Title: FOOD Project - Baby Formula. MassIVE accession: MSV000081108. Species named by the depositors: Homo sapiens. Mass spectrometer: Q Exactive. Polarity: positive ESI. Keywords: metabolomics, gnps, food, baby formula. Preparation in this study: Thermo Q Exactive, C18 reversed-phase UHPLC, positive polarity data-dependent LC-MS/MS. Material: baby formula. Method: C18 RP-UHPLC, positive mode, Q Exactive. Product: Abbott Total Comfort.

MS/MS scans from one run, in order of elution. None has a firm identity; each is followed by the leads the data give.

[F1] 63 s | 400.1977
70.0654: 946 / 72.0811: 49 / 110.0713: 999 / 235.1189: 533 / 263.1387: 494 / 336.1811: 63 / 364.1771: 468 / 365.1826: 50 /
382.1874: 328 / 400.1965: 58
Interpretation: Likely NC(Cc1cnc[nH]1)C(=O)N1CCCC1C(=O)NC(Cc1ccccc1)C(=O)O or a close isomer (C20H25N5O4, [M+H]+). Class: Polypeptides.
Peaks:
  70.0654 C4H8N+
  72.0811 C4H10N+
  110.0713 C5H8N3+
  235.1189 C11H15N4O2+ (C9H11NO2 lost)
  263.1387 C14H19N2O3+ (C6H7N3O lost)
  336.1811 C19H22N5O+ (CH2O2 + H2O lost)
  364.1771 C20H22N5O2+ (2 H2O lost)
  382.1874 C20H24N5O3+ (H2O lost)
  400.1965 precursor
Candidates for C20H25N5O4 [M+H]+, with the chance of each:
  NC(Cc1cnc[nH]1)C(=O)N1CCCC1C(=O)NC(Cc1ccccc1)C(=O)O (0.77)
  something else (0.23)

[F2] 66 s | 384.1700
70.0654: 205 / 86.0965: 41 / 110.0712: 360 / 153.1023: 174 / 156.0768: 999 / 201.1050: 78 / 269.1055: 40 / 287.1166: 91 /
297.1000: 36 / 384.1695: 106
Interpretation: Tentatively CSCCC(NC(=O)C1CCCN1)C(=O)NC(Cc1cnc[nH]1)C(=O)O or a related isomer (C16H25N5O4S, [M+H]+). Class: Carboxylic acids and derivatives.
Peaks:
  70.0654 C4H8N+
  86.0965 C5H12N+
  110.0712 C5H8N3+
  153.1023 C8H13N2O+
  156.0768 C6H10N3O2+
  201.1050 C9H17N2OS+ (C7H9N3O3 lost)
  287.1166 C11H19N4O3S+ (C5H7NO lost)
  384.1695 precursor
Candidates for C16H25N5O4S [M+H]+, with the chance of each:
  CSCCC(NC(=O)C1CCCN1)C(=O)NC(Cc1cnc[nH]1)C(=O)O (0.44)
  something else (0.56)

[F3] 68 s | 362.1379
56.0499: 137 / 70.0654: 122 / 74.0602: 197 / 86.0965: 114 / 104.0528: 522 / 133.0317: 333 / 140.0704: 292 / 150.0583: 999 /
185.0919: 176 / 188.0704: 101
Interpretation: Likely formula C14H23N3O6S ([M+H]+, ion C14H24N3O6S+).
Peaks:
  56.0499 C3H6N+
  70.0654 C4H8N+
  74.0602 C3H8NO+
  86.0965 C5H12N+
  104.0528 C4H10NS+
  133.0317 C5H9O2S+
  140.0704 C7H10NO2+
  150.0583 C5H12NO2S+
  185.0919 C8H13N2O3+ (C6H11NO3S lost)
  188.0704 C11H10NO2+ (C3H14N2O4S lost)
Candidates, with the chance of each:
  CSCCC(NC(=O)C(NC(=O)C1CCC(=O)N1)C(C)O)C(=O)O as [M+H]+ (in silico) (0.09)
  Glu-Thr-Met, CSCCC(NC(=O)C(NC(=O)C(N)CCC(=O)O)C(C)O)C(=O)O as [M+H-H2O]+ (0.05)
  something else (0.86)

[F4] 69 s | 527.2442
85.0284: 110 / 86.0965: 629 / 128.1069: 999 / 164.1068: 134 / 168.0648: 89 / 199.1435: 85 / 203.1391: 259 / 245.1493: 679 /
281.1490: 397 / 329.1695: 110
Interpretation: Precursor loses C12H20O10 to 203.1391. By mass alone: 164.1068 C10H14NO+, 128.1069 C7H14NO+, 86.0965 C5H12N+, 85.0284 C4H5O2+. Possible markers: 86.0965 (leucine or isoleucine immonium). No confident formula. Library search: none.

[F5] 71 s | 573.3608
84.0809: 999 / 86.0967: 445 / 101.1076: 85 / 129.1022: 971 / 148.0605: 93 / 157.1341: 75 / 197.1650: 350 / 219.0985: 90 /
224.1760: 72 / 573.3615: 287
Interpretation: Ion formula probably C26H49N6O8+. This spectrum alone may not be enough to confirm it.
Peaks:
  84.0809 C5H10N+
  86.0967 C5H12N+
  101.1076 C5H13N2+
  129.1022 C6H13N2O+
  148.0605 C5H10NO4+
  157.1341 C8H17N2O+
  197.1650 C11H21N2O+
  224.1760 C12H22N3O+
  573.3615 precursor
Candidates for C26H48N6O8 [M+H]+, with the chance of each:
  CCC(C)C(NC(=O)C(N)CC(C)C)C(=O)NC(C(=O)NC(C(=O)NC(CCC(N)=O)C(=O)O)C(C)O)C(C)C (0.18)
  something else (0.82)

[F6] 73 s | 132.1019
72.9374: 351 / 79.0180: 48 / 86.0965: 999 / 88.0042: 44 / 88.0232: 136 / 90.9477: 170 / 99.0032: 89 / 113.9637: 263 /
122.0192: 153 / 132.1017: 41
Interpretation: Tentatively Leucine, CC(C)CC(N)C(=O)O or a related isomer (C6H13NO2, [M+H]+).

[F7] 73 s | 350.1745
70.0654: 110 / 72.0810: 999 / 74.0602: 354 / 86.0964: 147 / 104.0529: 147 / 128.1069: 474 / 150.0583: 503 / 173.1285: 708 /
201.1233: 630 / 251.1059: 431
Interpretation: Tentatively Val-Thr-Met, CSCCC(NC(=O)C(NC(=O)C(N)C(C)C)C(C)O)C(=O)O or a related isomer (C14H27N3O5S, [M+H]+). Class: Polypeptides.
Peaks:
  70.0654 C4H8N+
  72.0810 C4H10N+
  74.0602 C3H8NO+
  86.0964 C5H12N+
  104.0529 C4H10NS+
  128.1069 C7H14NO+
  150.0583 C5H12NO2S+
  173.1285 C8H17N2O2+ (C6H11NO3S lost)
  201.1233 C9H17N2O3+ (C5H11NO2S lost)
  251.1059 C9H19N2O4S+ (C5H9NO lost)
Candidates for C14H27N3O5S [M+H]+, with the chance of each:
  Val-Thr-Met, CSCCC(NC(=O)C(NC(=O)C(N)C(C)C)C(C)O)C(=O)O (0.36)
  something else (0.64)

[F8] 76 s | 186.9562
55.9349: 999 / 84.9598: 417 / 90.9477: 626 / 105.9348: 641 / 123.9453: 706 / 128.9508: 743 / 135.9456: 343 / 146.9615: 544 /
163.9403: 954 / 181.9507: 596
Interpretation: Reads as inorganic or metal-containing ion.

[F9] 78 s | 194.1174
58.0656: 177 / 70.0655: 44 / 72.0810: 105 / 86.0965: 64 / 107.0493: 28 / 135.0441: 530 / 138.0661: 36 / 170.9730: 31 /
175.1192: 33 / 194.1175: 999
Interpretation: [M]+ of C11H16NO2; best candidate, uncertain: (4-carboxyphenyl)methyl-trimethylazanium, C[N+](C)(C)Cc1ccc(C(=O)O)cc1.
Peaks:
  58.0656 C3H8N+ (C8H8O2 lost)
  70.0655 C4H8N+ (C7H8O2 lost)
  72.0810 C4H10N+ (C7H6O2 lost)
  86.0965 C5H12N+ (C6H4O2 lost)
  107.0493 C7H7O+ (C4H9NO lost)
  135.0441 C8H7O2+ (C3H9N lost)
  194.1175 precursor
Candidates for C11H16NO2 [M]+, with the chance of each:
  (4-carboxyphenyl)methyl-trimethylazanium, C[N+](C)(C)Cc1ccc(C(=O)O)cc1 (0.54)
  (3-carboxyphenyl)methyl-trimethylazanium, C[N+](C)(C)Cc1cccc(C(=O)O)c1 (0.06)
  something else (0.40)

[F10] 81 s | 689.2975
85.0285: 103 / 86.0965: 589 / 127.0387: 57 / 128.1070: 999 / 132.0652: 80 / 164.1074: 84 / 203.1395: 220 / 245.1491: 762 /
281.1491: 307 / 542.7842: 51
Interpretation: By mass alone: 164.1074 C10H14NO+, 132.0652 C5H10NO3+, 128.1070 C7H14NO+, 86.0965 C5H12N+, 85.0285 C4H5O2+. Possible markers: 86.0965 (leucine or isoleucine immonium). Candidate ion formulas, none certain: C27H49N2O18+, score 0.32. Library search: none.

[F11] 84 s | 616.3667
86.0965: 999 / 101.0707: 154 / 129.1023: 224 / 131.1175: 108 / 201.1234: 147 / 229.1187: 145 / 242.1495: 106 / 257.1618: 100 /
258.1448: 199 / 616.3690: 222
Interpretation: Tentatively CCC(C)C(NC(=O)C(CC(=O)O)NC(=O)C(N)CC(C)C)C(=O)NC(CCC(N)=O)C(=O)NC(CCCCN)C(=O)O or a related isomer (C27H49N7O9, [M+H]+).
Peaks:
  86.0965 C5H12N+
  101.0707 C4H9N2O+
  129.1023 C6H13N2O+
  131.1175 C6H15N2O+
  201.1234 C9H17N2O3+
  242.1495 C11H20N3O3+
  258.1448 C11H20N3O4+
  616.3690 precursor
Candidates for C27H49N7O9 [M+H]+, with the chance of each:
  CCC(C)C(NC(=O)C(CC(=O)O)NC(=O)C(N)CC(C)C)C(=O)NC(CCC(N)=O)C(=O)NC(CCCCN)C(=O)O (0.13)
  something else (0.87)

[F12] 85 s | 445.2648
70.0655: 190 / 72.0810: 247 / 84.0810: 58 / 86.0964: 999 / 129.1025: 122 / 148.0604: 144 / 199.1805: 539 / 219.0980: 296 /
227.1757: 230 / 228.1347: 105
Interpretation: Tentatively CCC(C)C(NC(=O)C(N)CC(C)C)C(=O)NC(C)C(=O)NC(CCC(=O)O)C(=O)O or a related isomer (C20H36N4O7, [M+H]+).
Peaks:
  70.0655 C4H8N+
  72.0810 C4H10N+
  84.0810 C5H10N+
  86.0964 C5H12N+
  129.1025 C6H13N2O+
  148.0604 C5H10NO4+
  199.1805 C11H23N2O+
  219.0980 C8H15N2O5+
  227.1757 C12H23N2O2+
  228.1347 C10H18N3O3+

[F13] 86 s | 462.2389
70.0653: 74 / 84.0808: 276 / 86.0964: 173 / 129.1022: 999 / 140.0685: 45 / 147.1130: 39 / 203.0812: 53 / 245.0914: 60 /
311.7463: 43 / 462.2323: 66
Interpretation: Candidate ion formulas, none certain: C27H32N3O4+, score 0.68. The first would be C27H31N3O4 as [M+H]+. Assuming C27H32N3O4+: assigned ions: 245.0914 C13H13N2O3+, 203.0812 C11H11N2O2+, 129.1022 C6H13N2O+, 86.0964 C5H12N+, 84.0808 C5H10N+, 70.0653 C4H8N+. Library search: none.

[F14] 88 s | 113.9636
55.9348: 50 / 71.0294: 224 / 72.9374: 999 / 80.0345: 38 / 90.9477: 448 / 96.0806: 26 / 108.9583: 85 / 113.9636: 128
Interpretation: Reads as iron adduct ion (FeC2H4NO+).

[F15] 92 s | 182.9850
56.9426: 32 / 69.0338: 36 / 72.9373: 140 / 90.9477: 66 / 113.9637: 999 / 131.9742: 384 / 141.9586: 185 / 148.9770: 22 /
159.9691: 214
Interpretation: Reads as inorganic or metal-containing ion.

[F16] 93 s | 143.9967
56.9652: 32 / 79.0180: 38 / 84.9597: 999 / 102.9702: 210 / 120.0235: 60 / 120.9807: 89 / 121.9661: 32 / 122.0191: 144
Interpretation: Reads as inorganic or metal-containing ion.

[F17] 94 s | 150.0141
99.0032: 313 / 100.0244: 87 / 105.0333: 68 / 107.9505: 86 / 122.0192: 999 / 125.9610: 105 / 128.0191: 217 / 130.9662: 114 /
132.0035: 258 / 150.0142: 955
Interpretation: Precursor loses H2O to 132.0035, CO to 122.0192. No confident formula. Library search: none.

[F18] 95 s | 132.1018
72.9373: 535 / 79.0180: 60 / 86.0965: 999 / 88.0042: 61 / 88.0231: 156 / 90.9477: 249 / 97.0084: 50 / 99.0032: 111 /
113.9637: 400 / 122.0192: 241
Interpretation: Tentatively Leucine, CC(C)CC(N)C(=O)O or a related isomer (C6H13NO2, [M+H]+). Some main peaks are unassigned, so the spectrum may be mixed.

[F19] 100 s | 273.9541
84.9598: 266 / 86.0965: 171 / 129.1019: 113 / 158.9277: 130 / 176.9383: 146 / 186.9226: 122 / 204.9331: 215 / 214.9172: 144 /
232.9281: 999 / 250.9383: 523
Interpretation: Reads as inorganic or metal-containing ion.

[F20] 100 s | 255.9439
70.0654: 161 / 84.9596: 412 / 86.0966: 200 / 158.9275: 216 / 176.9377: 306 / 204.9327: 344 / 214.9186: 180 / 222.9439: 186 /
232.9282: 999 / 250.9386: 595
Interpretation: Reads as inorganic or metal-containing ion.

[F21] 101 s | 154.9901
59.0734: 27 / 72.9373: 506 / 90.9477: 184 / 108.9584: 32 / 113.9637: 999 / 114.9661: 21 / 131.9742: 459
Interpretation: Reads as inorganic or metal-containing ion.

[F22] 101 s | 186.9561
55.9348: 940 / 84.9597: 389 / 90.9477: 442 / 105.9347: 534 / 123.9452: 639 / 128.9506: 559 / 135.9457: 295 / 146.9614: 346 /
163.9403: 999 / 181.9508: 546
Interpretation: Reads as inorganic or metal-containing ion.

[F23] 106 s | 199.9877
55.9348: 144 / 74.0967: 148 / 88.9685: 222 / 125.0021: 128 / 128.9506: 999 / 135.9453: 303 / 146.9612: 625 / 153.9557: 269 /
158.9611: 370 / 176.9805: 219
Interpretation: Reads as inorganic or metal-containing ion.

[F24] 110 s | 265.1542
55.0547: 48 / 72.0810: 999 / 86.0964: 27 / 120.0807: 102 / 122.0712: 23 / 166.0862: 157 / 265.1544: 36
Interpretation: Likely Valylphenylalanine, CC(C)C(N)C(=O)NC(Cc1ccccc1)C(=O)O or a close isomer (C14H20N2O3, [M+H]+). Class: Carboxylic acids and derivatives.
Peaks:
  55.0547 C4H7+
  72.0810 C4H10N+ (C10H11NO3 lost)
  120.0807 C8H10N+ (C6H11NO3 lost)
  166.0862 C9H12NO2+ (C5H9NO lost)
  265.1544 precursor
Candidates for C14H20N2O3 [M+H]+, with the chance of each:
  Valylphenylalanine, CC(C)C(N)C(=O)NC(Cc1ccccc1)C(=O)O (0.77)
  something else (0.23)

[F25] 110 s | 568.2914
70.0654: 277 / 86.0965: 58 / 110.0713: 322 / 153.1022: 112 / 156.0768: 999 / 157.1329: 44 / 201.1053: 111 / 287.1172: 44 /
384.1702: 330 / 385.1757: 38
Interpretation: Tentatively CSCCC(NC(=O)C1CCCN1C(=O)C(CC(C)C)NC(=O)C(C)N)C(=O)NC(Cc1cnc[nH]1)C(=O)O or a related isomer (C25H41N7O6S, [M+H]+). Class: Polypeptides.
Peaks:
  70.0654 C4H8N+
  86.0965 C5H12N+
  110.0713 C5H8N3+
  153.1022 C8H13N2O+
  156.0768 C6H10N3O2+
  157.1329 C8H17N2O+
  201.1053 C9H17N2OS+
  384.1702 C16H26N5O4S+ (C9H16N2O2 lost)

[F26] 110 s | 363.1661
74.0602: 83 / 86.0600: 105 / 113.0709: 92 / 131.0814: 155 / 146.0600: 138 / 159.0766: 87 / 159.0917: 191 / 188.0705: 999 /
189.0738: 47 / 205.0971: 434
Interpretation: Likely CC(O)C(NC(=O)CN)C(=O)NC(Cc1c[nH]c2ccccc12)C(=O)O or a close isomer (C17H22N4O5, [M+H]+). Class: Carboxylic acids and derivatives.
Peaks:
  74.0602 C3H8NO+
  86.0600 C4H8NO+
  113.0709 C5H9N2O+
  131.0814 C5H11N2O2+
  146.0600 C9H8NO+
  159.0766 C6H11N2O3+
  159.0917 C10H11N2+
  188.0705 C11H10NO2+ (C6H13N3O3 lost)
  205.0971 C11H13N2O2+ (C6H10N2O3 lost)
Candidates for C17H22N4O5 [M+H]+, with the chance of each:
  CC(O)C(NC(=O)CN)C(=O)NC(Cc1c[nH]c2ccccc12)C(=O)O (0.75)
  something else (0.25)

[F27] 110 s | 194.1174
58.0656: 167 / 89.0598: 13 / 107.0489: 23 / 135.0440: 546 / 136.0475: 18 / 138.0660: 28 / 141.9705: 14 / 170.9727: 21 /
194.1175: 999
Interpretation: [M]+ of C11H16NO2; best candidate, uncertain: (4-carboxyphenyl)methyl-trimethylazanium, C[N+](C)(C)Cc1ccc(C(=O)O)cc1.
Peaks:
  58.0656 C3H8N+ (C8H8O2 lost)
  107.0489 C7H7O+ (C4H9NO lost)
  135.0440 C8H7O2+ (C3H9N lost)
  194.1175 precursor
Candidates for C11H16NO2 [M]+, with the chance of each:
  (4-carboxyphenyl)methyl-trimethylazanium, C[N+](C)(C)Cc1ccc(C(=O)O)cc1 (0.57)
  (3-carboxyphenyl)methyl-trimethylazanium, C[N+](C)(C)Cc1cccc(C(=O)O)c1 (0.06)
  something else (0.37)

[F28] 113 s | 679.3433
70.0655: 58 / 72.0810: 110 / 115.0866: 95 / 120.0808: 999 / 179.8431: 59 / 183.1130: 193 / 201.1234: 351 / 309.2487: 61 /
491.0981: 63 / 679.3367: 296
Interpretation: By mass alone: 120.0808 C8H10N+, 115.0866 C5H11N2O+, 72.0810 C4H10N+, 70.0655 C4H8N+. Possible markers: 120.0808 (phenylalanine immonium). No confident formula. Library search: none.

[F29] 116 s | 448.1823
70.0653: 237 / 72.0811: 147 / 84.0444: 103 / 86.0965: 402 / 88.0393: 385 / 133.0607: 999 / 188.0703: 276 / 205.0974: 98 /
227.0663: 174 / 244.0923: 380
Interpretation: Tentatively NC(=O)CCC(NC(=O)C(N)CC(=O)O)C(=O)NC(Cc1c[nH]c2ccccc12)C(=O)O or a related isomer (C20H25N5O7, [M+H]+). Class: Polypeptides.
Peaks:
  70.0653 C4H8N+
  72.0811 C4H10N+
  84.0444 C4H6NO+
  86.0965 C5H12N+
  88.0393 C3H6NO2+
  133.0607 C4H9N2O3+
  188.0703 C11H10NO2+
  205.0974 C11H13N2O2+
  227.0663 C9H11N2O5+
  244.0923 C9H14N3O5+
Candidates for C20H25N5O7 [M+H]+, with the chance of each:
  NC(=O)CCC(NC(=O)C(N)CC(=O)O)C(=O)NC(Cc1c[nH]c2ccccc12)C(=O)O (0.61)
  something else (0.39)

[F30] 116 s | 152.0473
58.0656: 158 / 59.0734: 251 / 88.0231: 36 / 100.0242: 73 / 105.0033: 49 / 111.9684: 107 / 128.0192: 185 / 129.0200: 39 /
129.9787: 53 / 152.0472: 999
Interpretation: By mass alone: 58.0656 C3H8N+. No confident formula. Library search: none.
